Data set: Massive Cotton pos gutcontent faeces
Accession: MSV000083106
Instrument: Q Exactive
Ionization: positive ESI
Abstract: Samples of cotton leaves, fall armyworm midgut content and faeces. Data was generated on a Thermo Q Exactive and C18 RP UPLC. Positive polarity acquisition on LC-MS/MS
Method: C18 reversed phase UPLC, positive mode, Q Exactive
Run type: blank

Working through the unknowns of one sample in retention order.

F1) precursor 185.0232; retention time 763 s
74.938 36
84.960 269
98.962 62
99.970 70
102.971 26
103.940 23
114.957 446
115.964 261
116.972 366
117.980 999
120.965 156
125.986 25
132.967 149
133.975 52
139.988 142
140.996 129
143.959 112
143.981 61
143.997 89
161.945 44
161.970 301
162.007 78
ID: Reads as inorganic or metal-containing ion. (p = 0.80)

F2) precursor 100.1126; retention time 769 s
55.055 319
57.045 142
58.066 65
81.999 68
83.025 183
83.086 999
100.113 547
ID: Ion formula probably C6H14N+. Class: Organonitrogen compounds. (p = 0.88).
Assigned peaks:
  55.055 C4H7+ (C2H7N lost)
  58.066 C3H8N+ (C3H6 lost)
  83.086 C6H11+ (NH3 lost)
  100.113 C6H14N+ (precursor)

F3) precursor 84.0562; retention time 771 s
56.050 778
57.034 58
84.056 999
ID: C3H6N3+; most likely C3H5N3 as [M+H]+. No structure assigned.

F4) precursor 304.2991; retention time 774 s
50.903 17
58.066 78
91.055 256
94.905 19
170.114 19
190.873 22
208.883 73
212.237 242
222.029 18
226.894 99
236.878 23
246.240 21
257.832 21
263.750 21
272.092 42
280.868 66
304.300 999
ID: The ion is C21H38N+. This scan alone may not settle the call.

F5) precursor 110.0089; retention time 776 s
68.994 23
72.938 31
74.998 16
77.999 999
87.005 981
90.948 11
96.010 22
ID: Probably not a sample metabolite as such: magnesium adduct ion, MgC3H4NO2+. (p = 0.76)

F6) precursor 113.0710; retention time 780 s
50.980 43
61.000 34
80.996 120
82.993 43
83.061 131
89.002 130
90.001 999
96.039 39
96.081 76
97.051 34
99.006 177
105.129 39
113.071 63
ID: Ion formula probably C5H9N2O+. This spectrum alone may not be enough to confirm it. Much of the strong signal is not assigned to this ion.

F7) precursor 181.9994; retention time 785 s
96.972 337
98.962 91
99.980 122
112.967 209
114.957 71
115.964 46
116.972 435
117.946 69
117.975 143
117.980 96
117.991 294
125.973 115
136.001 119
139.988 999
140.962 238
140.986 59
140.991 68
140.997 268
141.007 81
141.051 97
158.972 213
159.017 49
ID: Reads as inorganic or metal-containing ion. (p = 0.80)

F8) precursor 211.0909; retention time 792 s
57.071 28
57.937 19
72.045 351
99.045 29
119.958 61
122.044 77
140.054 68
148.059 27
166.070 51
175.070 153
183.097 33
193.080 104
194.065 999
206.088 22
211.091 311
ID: Neutral losses: NH3 to 194.065, H2O to 193.080, 2 H2O to 175.070. Low-mass fragments fit 72.045 C3H6NO+.

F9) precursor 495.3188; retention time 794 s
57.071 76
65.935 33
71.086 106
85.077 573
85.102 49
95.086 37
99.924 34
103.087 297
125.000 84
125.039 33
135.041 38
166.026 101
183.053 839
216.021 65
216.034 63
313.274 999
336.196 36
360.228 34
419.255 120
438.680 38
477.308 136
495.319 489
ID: Low-mass fragments fit 103.087 C4H11N2O+, 85.077 C4H9N2+, 71.086 C5H11+, 57.071 C4H9+. Tentative formulas, best first: C23H48N2O7P+ (score 0.48, explains 85%).

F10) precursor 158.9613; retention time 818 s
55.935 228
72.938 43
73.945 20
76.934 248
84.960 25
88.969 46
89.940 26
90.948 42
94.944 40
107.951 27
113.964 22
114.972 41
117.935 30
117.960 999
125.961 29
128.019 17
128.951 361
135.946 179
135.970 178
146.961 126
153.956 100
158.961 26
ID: Reads as inorganic or metal-containing ion. (p = 0.80)

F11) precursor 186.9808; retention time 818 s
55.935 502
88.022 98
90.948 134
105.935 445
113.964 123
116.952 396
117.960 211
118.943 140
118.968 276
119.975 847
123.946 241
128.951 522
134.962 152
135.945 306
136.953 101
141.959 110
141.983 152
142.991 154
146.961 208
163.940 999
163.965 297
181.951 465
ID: Reads as inorganic or metal-containing ion. (p = 0.80)

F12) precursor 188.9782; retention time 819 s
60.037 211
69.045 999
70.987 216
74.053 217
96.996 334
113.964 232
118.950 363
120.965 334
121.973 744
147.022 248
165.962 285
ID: Reads as inorganic or metal-containing ion. (p = 0.80)

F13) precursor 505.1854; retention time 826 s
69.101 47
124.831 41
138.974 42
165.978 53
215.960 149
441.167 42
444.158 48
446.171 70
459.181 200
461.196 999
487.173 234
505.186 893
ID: Neutral losses: CO2 to 461.196, CH2O2 to 459.181.

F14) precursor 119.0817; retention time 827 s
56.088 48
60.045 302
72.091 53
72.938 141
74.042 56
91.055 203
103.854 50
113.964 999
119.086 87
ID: Ion formula probably C4H11N2O2+. Much of the strong signal is not assigned to this ion.

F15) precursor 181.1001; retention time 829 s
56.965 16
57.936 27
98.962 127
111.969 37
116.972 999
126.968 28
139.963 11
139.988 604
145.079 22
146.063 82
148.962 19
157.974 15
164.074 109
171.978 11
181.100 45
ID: Ion formula probably C6H17N2O2S+. This spectrum alone may not be enough to confirm it. Much of the strong signal is not assigned to this ion.
